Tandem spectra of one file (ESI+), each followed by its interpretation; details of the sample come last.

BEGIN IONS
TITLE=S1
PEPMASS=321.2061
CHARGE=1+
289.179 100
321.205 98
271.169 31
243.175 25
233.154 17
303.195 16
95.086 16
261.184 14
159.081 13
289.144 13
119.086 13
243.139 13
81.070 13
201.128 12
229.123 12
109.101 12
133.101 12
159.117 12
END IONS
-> Ion formula C19H29O4+; adduct and structure open. This scan alone may not settle the call. Retention 559 s.
Fragment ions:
- 81.070 C6H9+
- 95.086 C7H11+
- 109.101 C8H13+
- 119.086 C9H11+
- 133.101 C10H13+
- 159.081 C11H11O+
- 159.117 C12H15+
- 201.128 C14H17O+
- 233.154 C15H21O2+ (loss of C4H8O2)
- 243.139 C16H19O2+ (loss of C3H10O2)
- 243.175 C17H23O+ (loss of C2H6O3)
- 261.184 C17H25O2+ (loss of C2H4O2)
- 271.169 C18H23O2+ (loss of CH6O2)
- 289.179 C18H25O3+ (loss of CH4O)
- 303.195 C19H27O3+ (loss of H2O)
- 321.205 C19H29O4+ (precursor)

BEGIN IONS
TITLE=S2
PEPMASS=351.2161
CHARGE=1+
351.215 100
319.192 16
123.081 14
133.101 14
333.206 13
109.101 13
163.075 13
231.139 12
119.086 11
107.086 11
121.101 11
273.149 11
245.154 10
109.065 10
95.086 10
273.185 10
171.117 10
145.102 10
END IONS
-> Ion formula probably C20H31O5+. Retention 561 s.
Fragment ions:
- 95.086 C7H11+
- 107.086 C8H11+
- 109.065 C7H9O+
- 109.101 C8H13+
- 119.086 C9H11+
- 121.101 C9H13+
- 123.081 C8H11O+
- 133.101 C10H13+
- 145.102 C11H13+
- 163.075 C10H11O2+
- 171.117 C13H15+
- 231.139 C15H19O2+
- 245.154 C16H21O2+
- 273.149 C17H21O3+ (loss of C3H10O2)
- 273.185 C18H25O2+ (loss of C2H6O3)
- 319.192 C19H27O4+ (loss of CH4O)
- 333.206 C20H29O4+ (loss of H2O)
- 351.215 C20H31O5+ (precursor)

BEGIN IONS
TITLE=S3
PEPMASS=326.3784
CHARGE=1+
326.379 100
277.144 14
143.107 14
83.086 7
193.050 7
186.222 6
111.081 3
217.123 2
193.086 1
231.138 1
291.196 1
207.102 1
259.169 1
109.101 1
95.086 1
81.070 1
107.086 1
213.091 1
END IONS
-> Ion formula probably C22H48N+. This spectrum alone may not be enough to confirm it. Retention 564 s.

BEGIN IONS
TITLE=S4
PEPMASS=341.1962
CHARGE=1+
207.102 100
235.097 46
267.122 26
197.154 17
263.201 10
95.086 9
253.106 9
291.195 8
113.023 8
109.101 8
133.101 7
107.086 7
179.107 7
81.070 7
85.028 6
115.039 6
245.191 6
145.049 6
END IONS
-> Ion C18H29O6+, likely [M+H]+ of C18H28O6; structure open. Retention 564 s.
Fragment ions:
- 81.070 C6H9+
- 85.028 C4H5O2+
- 95.086 C7H11+
- 107.086 C8H11+
- 109.101 C8H13+
- 113.023 C5H5O3+
- 115.039 C5H7O3+
- 133.101 C10H13+
- 145.049 C6H9O4+
- 179.107 C11H15O2+
- 197.154 C12H21O2+
- 207.102 C12H15O3+
- 245.191 C17H25O+ (loss of CH4O5)
- 263.201 C17H27O2+ (loss of CH2O4)

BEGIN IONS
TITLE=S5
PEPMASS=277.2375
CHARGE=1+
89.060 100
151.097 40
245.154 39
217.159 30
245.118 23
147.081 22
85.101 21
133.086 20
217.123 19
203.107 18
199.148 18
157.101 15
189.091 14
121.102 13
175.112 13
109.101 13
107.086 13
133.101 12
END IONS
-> Tentatively 2-[2-(2-nonoxyethoxy)ethoxy]ethanol, CCCCCCCCCOCCOCCOCCO or a related isomer (C15H32O4, [M+H]+). Retention 565 s.
Structure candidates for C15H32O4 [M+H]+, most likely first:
- 2-[2-(2-nonoxyethoxy)ethoxy]ethanol, CCCCCCCCCOCCOCCOCCO, p=25%
- something else, p=75%
Fragment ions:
- 85.101 C6H13+
- 107.086 C8H11+
- 109.101 C8H13+
- 121.102 C9H13+
- 133.101 C10H13+
- 151.097 C6H15O4+

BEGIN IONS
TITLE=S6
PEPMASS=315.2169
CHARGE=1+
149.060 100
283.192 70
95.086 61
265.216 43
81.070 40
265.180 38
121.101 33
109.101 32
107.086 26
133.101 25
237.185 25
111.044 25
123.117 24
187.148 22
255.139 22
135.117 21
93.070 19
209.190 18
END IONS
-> Ion C17H31O5+, likely [M+H]+ of C17H30O5; structure open. Retention 566 s.
Fragment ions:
- 81.070 C6H9+
- 93.070 C7H9+
- 95.086 C7H11+
- 107.086 C8H11+
- 109.101 C8H13+
- 111.044 C6H7O2+
- 121.101 C9H13+
- 123.117 C9H15+
- 133.101 C10H13+
- 135.117 C10H15+
- 149.060 C9H9O2+
- 187.148 C14H19+
- 209.190 C14H25O+
- 237.185 C15H25O2+ (loss of C2H6O3)
- 265.180 C16H25O3+ (loss of CH6O2)
- 283.192 C16H27O4+ (loss of CH4O)

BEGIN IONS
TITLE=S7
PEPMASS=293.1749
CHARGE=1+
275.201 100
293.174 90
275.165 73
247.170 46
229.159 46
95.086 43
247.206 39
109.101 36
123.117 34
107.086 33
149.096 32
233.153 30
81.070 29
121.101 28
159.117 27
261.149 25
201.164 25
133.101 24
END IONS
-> Ion formula C17H25O4+; adduct and structure open. Retention 570 s.
Fragment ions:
- 81.070 C6H9+
- 95.086 C7H11+
- 107.086 C8H11+
- 109.101 C8H13+
- 121.101 C9H13+
- 123.117 C9H15+
- 133.101 C10H13+
- 149.096 C10H13O+
- 159.117 C12H15+
- 201.164 C15H21+ (loss of C2H4O4)
- 229.159 C16H21O+ (loss of CH2O2 + H2O)
- 233.153 C15H21O2+ (loss of C2H4O2)
- 247.170 C16H23O2+ (loss of CH2O2)
- 261.149 C16H21O3+ (loss of CH4O)
- 275.165 C17H23O3+ (loss of H2O)
- 293.174 C17H25O4+ (precursor)

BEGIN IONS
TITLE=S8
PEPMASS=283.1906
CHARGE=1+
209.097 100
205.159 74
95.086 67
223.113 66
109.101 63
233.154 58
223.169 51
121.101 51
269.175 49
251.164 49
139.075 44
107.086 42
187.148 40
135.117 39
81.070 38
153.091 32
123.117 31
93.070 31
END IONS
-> Ion formula C16H27O4+; adduct and structure open. Retention 570 s.
Fragment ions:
- 81.070 C6H9+
- 93.070 C7H9+
- 95.086 C7H11+
- 107.086 C8H11+
- 109.101 C8H13+
- 121.101 C9H13+
- 123.117 C9H15+
- 135.117 C10H15+
- 139.075 C8H11O2+
- 153.091 C9H13O2+
- 187.148 C14H19+ (loss of C2H8O4)
- 205.159 C14H21O+ (loss of C2H6O3)
- 223.169 C14H23O2+ (loss of C2H4O2)
- 233.154 C15H21O2+ (loss of CH6O2)
- 251.164 C15H23O3+ (loss of CH4O)
- 269.175 C15H25O4+ (loss of CH2)

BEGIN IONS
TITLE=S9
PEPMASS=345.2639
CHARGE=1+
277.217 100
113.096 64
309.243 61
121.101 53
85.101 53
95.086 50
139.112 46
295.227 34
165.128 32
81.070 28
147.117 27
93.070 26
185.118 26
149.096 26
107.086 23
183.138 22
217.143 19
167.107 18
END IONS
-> A weak lead: FA 18:1;O3 methyl ester, C19H36O5, [M+H]+. Retention 574 s.
Fragment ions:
- 81.070 C6H9+
- 85.101 C6H13+
- 93.070 C7H9+
- 95.086 C7H11+
- 107.086 C8H11+
- 113.096 C7H13O+
- 121.101 C9H13+
- 139.112 C9H15O+
- 147.117 C11H15+
- 149.096 C10H13O+
- 165.128 C11H17O+
- 167.107 C10H15O2+
- 183.138 C11H19O2+
- 185.118 C10H17O3+
- 217.143 C11H21O4+
- 277.217 C18H29O2+ (loss of CH8O3)
- 295.227 C18H31O3+ (loss of CH6O2)
- 309.243 C19H33O3+ (loss of 2 H2O)

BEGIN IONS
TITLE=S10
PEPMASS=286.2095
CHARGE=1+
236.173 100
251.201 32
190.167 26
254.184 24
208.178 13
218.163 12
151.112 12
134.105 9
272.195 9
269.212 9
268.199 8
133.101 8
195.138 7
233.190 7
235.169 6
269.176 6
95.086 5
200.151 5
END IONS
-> Neutral losses: CH4O to 254.184. Retention 576 s.

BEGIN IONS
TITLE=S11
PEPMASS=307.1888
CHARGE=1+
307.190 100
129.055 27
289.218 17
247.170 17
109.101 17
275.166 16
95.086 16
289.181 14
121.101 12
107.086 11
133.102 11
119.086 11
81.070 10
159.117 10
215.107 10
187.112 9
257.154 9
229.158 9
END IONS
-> Low-mass fragments fit 159.117 C12H15+, 133.102 C10H13+, 129.055 C6H9O3+, 121.101 C9H13+, 109.101 C8H13+, 107.086 C8H11+, 95.086 C7H11+, 81.070 C6H9+. Retention 577 s.

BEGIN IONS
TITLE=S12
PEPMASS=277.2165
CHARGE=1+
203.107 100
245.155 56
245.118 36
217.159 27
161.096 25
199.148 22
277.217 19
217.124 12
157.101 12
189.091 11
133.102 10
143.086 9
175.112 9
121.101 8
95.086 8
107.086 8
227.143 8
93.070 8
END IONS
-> Ion formula C18H29O2+; adduct and structure open. Much of the strong signal is not assigned to this ion. Retention 577 s.

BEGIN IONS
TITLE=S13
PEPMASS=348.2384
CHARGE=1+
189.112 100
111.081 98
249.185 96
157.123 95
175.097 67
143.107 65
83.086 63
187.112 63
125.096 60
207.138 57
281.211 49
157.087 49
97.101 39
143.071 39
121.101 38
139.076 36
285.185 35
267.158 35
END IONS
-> Ion C17H34NO6+, likely [M+NH4]+ of C17H30O6; structure open. Retention 578 s.
Fragment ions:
- 83.086 C6H11+
- 97.101 C7H13+
- 111.081 C7H11O+
- 121.101 C9H13+
- 125.096 C8H13O+
- 139.076 C8H11O2+
- 143.071 C7H11O3+
- 143.107 C8H15O2+
- 157.087 C8H13O3+
- 157.123 C9H17O2+
- 175.097 C8H15O4+
- 187.112 C13H15O+
- 189.112 C9H17O4+
- 249.185 C16H25O2+ (loss of CH9NO4)
- 267.158 C15H23O4+ (loss of C2H11NO2)

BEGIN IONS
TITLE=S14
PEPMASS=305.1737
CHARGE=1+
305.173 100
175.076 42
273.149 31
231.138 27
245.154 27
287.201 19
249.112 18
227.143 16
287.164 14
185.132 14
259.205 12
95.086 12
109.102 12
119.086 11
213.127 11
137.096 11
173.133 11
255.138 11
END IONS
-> Ion formula probably C16H26NaO4+. This ion alone may not settle the call. Retention 578 s.
Fragment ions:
- 95.086 C7H11+
- 109.102 C8H13+
- 119.086 C9H11+
- 137.096 C9H13O+
- 173.133 C13H17+
- 185.132 C14H17+
- 213.127 C15H17O+ (loss of CH9NaO3)
- 227.143 C16H19O+ (loss of H7NaO3)
- 231.138 C15H19O2+ (loss of CH7NaO2)
- 245.154 C16H21O2+ (loss of H5NaO2)
- 305.173 C16H26NaO4+ (precursor)

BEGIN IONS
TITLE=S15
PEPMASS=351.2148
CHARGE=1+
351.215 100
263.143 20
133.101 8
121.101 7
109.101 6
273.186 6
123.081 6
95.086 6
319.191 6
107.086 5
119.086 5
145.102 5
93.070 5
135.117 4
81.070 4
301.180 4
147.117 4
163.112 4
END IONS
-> Ion formula C18H32NaO5+; adduct and structure open. This ion alone may not settle the call. Retention 584 s.
Fragment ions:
- 81.070 C6H9+
- 93.070 C7H9+
- 95.086 C7H11+
- 107.086 C8H11+
- 109.101 C8H13+
- 119.086 C9H11+
- 121.101 C9H13+
- 123.081 C8H11O+
- 133.101 C10H13+
- 135.117 C10H15+
- 145.102 C11H13+
- 147.117 C11H15+
- 163.112 C11H15O+
- 351.215 C18H32NaO5+ (precursor)

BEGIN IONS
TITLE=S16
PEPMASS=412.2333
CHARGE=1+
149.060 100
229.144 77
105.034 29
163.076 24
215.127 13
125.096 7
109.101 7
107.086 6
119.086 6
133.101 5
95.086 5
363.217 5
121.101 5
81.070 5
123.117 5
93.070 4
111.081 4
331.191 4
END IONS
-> Ion C21H34NO7+, likely [M+NH4]+ of C21H30O7; structure open. Retention 585 s.
Fragment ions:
- 81.070 C6H9+
- 93.070 C7H9+
- 95.086 C7H11+
- 105.034 C7H5O+
- 107.086 C8H11+
- 109.101 C8H13+
- 111.081 C7H11O+
- 119.086 C9H11+
- 121.101 C9H13+
- 123.117 C9H15+
- 125.096 C8H13O+
- 133.101 C10H13+
- 149.060 C9H9O2+
- 163.076 C10H11O2+
- 215.127 C11H19O4+
- 229.144 C12H21O4+
- 331.191 C20H27O4+ (loss of CH7NO3)

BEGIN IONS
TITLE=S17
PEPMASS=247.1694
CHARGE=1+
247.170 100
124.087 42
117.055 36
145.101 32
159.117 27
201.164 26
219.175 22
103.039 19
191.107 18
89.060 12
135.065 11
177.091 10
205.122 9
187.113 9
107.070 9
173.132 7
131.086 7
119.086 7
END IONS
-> Ion formula C16H23O2+; adduct and structure open. Retention 594 s.
Fragment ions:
- 119.086 C9H11+
- 131.086 C10H11+
- 145.101 C11H13+
- 159.117 C12H15+ (loss of C4H8O2)
- 173.132 C13H17+ (loss of C3H6O2)
- 177.091 C11H13O2+ (loss of C5H10)
- 187.113 C13H15O+ (loss of C3H8O)
- 191.107 C12H15O2+ (loss of C4H8)
- 201.164 C15H21+ (loss of CH2O2)
- 205.122 C13H17O2+ (loss of C3H6)
- 219.175 C15H23O+ (loss of CO)
- 247.170 C16H23O2+ (precursor)

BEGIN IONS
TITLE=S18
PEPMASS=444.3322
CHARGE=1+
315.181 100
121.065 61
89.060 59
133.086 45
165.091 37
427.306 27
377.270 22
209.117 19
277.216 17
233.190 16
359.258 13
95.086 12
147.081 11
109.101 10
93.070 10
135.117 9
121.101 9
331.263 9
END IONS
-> Tentatively CC(C)(C)CC(C)(C)c1ccc(OCCOCCOCCOCCOCCO)cc1 (C24H42O6, [M+NH4]+). Retention 596 s.
Structure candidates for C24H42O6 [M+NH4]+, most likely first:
- CC(C)(C)CC(C)(C)c1ccc(OCCOCCOCCOCCOCCO)cc1, p=54%
- something else, p=46%
Fragment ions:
- 93.070 C7H9+
- 95.086 C7H11+
- 109.101 C8H13+
- 121.065 C8H9O+
- 121.101 C9H13+
- 135.117 C10H15+
- 147.081 C10H11O+
- 165.091 C10H13O2+
- 209.117 C12H17O3+
- 233.190 C16H25O+
- 315.181 C16H27O6+
- 331.263 C22H35O2+
- 359.258 C23H35O3+ (loss of CH11NO3)
- 377.270 C23H37O4+ (loss of CH9NO2)
- 427.306 C24H43O6+ (loss of NH3)

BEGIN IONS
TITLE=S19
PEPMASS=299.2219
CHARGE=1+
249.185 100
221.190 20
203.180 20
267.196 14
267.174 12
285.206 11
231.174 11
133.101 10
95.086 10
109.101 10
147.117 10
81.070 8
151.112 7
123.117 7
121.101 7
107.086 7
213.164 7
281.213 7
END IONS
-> A weak lead: FA 16:2;O2 methyl ester, C17H30O4, [M+H]+. Retention 598 s.
Fragment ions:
- 81.070 C6H9+
- 95.086 C7H11+
- 107.086 C8H11+
- 109.101 C8H13+
- 121.101 C9H13+
- 123.117 C9H15+
- 133.101 C10H13+
- 147.117 C11H15+
- 151.112 C10H15O+
- 203.180 C15H23+ (loss of C2H8O4)
- 213.164 C16H21+ (loss of CH10O4)
- 221.190 C15H25O+ (loss of C2H6O3)
- 231.174 C16H23O+ (loss of CH8O3)
- 249.185 C16H25O2+ (loss of CH6O2)
- 267.196 C16H27O3+ (loss of CH4O)
- 285.206 C16H29O4+ (loss of CH2)

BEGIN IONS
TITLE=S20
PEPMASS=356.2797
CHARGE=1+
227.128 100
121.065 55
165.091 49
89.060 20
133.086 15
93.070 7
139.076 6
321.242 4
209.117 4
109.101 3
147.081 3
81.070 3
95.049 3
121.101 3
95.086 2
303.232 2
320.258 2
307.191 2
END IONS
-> Tentatively CC(C)(C)CC(C)(C)c1ccc(OCCOCCOCCO)cc1 (C20H34O4, [M+NH4]+). Retention 598 s.
Structure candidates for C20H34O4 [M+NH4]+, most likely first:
- CC(C)(C)CC(C)(C)c1ccc(OCCOCCOCCO)cc1, p=62%
- CCCCCC(C)(C)c1ccc(OCCOCCOCCO)cc1, p=6%
- something else, p=32%
Fragment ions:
- 93.070 C7H9+
- 121.065 C8H9O+
- 139.076 C8H11O2+
- 165.091 C10H13O2+
- 227.128 C12H19O4+

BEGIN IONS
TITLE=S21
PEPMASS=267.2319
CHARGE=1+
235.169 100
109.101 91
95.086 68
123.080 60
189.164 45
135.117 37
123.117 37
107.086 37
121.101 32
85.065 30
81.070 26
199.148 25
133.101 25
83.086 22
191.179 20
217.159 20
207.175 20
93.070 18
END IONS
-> Ion C17H31O2+, likely [M+H]+ of C17H30O2; structure open. Retention 601 s.
Fragment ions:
- 81.070 C6H9+
- 83.086 C6H11+
- 85.065 C5H9O+
- 93.070 C7H9+
- 95.086 C7H11+
- 107.086 C8H11+
- 109.101 C8H13+
- 121.101 C9H13+
- 123.080 C8H11O+
- 123.117 C9H15+
- 133.101 C10H13+
- 135.117 C10H15+
- 189.164 C14H21+ (loss of C3H10O2)
- 191.179 C14H23+ (loss of C3H8O2)
- 207.175 C14H23O+ (loss of C3H8O)

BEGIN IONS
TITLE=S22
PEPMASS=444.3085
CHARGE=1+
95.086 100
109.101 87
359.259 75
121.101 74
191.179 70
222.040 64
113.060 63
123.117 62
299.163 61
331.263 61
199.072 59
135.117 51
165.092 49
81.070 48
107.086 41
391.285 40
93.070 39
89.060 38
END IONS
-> Ion formula probably C20H47NO7P+. This scan alone may not settle the call. Retention 601 s.
Fragment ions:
- 81.070 C6H9+
- 89.060 C4H9O2+
- 93.070 C7H9+
- 95.086 C7H11+
- 107.086 C8H11+
- 109.101 C8H13+
- 113.060 C6H9O2+
- 121.101 C9H13+
- 123.117 C9H15+
- 135.117 C10H15+
- 165.092 C10H13O2+
- 191.179 C14H23+
- 199.072 C6H16O5P+

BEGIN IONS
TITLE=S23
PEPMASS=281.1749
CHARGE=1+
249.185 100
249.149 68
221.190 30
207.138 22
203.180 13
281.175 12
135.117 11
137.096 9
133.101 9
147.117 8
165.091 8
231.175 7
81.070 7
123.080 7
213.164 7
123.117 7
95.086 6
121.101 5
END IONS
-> Ion C16H25O4+, likely [M+H]+ of C16H24O4; structure open. Retention 601 s.
Fragment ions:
- 81.070 C6H9+
- 95.086 C7H11+
- 121.101 C9H13+
- 123.080 C8H11O+
- 123.117 C9H15+
- 133.101 C10H13+
- 135.117 C10H15+
- 137.096 C9H13O+
- 147.117 C11H15+
- 165.091 C10H13O2+
- 203.180 C15H23+ (loss of CH2O4)
- 207.138 C13H19O2+ (loss of C3H6O2)
- 249.149 C15H21O3+ (loss of CH4O)
- 281.175 C16H25O4+ (precursor)

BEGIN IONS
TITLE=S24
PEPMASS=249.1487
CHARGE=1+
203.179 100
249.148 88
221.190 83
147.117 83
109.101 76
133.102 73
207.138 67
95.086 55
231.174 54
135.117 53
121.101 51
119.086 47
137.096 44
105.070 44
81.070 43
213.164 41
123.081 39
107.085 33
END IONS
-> Ion formula C15H21O3+; adduct and structure open. Retention 602 s.
Fragment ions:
- 81.070 C6H9+
- 95.086 C7H11+
- 105.070 C8H9+
- 107.085 C8H11+
- 109.101 C8H13+
- 119.086 C9H11+
- 121.101 C9H13+
- 123.081 C8H11O+
- 133.102 C10H13+
- 135.117 C10H15+
- 137.096 C9H13O+
- 147.117 C11H15+
- 207.138 C13H19O2+ (loss of C2H2O)
- 249.148 C15H21O3+ (precursor)

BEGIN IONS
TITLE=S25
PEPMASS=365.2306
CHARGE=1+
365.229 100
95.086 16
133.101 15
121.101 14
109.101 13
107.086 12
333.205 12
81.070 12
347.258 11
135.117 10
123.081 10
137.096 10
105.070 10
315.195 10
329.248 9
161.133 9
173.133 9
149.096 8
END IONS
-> Ion C19H34NaO5+, likely [M+Na]+ of C19H34O5; structure open. This ion alone may not settle the call. Retention 603 s.
Fragment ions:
- 81.070 C6H9+
- 95.086 C7H11+
- 105.070 C8H9+
- 107.086 C8H11+
- 109.101 C8H13+
- 121.101 C9H13+
- 123.081 C8H11O+
- 133.101 C10H13+
- 135.117 C10H15+
- 137.096 C9H13O+
- 149.096 C10H13O+
- 161.133 C12H17+
- 173.133 C13H17+
- 365.229 C19H34NaO5+ (precursor)

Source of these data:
Source given for the study: environmental samples
Extract: PPL solid-phase extraction
Method: laboratory 1
Material: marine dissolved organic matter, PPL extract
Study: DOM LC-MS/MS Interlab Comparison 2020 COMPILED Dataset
